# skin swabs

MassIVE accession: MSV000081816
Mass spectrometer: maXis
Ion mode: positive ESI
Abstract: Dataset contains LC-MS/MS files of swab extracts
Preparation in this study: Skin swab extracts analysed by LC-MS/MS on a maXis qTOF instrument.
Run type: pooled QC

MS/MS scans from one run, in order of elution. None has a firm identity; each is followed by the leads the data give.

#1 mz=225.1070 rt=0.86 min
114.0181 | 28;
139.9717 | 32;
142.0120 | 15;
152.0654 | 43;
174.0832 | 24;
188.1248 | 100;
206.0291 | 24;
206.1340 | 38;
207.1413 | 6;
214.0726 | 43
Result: Unassigned.

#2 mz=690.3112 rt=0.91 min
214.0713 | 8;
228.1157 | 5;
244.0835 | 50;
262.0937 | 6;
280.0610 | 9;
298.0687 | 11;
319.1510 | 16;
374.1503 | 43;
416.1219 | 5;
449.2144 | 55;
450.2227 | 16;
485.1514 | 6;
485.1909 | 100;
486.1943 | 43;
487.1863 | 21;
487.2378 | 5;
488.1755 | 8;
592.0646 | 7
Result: Tentative formulas, best first: C35H48NO13+ 0.12.

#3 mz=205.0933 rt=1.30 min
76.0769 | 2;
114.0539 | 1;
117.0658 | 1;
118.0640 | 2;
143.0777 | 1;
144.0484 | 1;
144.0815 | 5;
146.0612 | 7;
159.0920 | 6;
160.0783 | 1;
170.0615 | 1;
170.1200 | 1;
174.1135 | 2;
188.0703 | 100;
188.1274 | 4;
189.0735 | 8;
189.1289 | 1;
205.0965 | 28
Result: Best ion formula, uncertain: C6H13N4O4+. May be an in-source fragment.

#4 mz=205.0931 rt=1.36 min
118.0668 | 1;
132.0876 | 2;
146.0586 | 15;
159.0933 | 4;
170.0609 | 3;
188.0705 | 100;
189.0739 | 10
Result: Best ion formula, uncertain: C9H14N2NaO2+. Another ion of the same compound would help confirm this.

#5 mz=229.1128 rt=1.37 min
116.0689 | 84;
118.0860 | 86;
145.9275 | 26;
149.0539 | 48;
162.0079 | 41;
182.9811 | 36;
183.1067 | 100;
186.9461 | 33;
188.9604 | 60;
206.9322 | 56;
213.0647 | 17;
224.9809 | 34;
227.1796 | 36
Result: Neutral losses: CH2O2 to 183.1067. Small ions: 116.0689 C5H10NO2+.

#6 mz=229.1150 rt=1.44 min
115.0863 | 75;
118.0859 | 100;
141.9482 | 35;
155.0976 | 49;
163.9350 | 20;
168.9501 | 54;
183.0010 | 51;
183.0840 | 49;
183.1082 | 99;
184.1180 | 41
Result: Neutral losses: CH2O2 to 183.1082. Small ions: 118.0859 C5H12NO2+, 115.0863 C5H11N2O+.

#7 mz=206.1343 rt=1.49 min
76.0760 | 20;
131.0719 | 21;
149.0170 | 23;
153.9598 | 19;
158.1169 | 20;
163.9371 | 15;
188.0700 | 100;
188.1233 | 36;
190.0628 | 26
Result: Neutral losses: H2O to 188.1233. Small ions: 76.0760 C3H10NO+.

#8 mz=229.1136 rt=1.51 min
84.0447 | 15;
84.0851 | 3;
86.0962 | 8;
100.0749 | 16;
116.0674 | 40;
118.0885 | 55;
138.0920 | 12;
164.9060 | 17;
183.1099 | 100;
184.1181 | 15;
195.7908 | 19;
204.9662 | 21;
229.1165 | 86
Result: Neutral losses: CH2O2 to 183.1099. Small ions: 86.0962 C5H12N+.
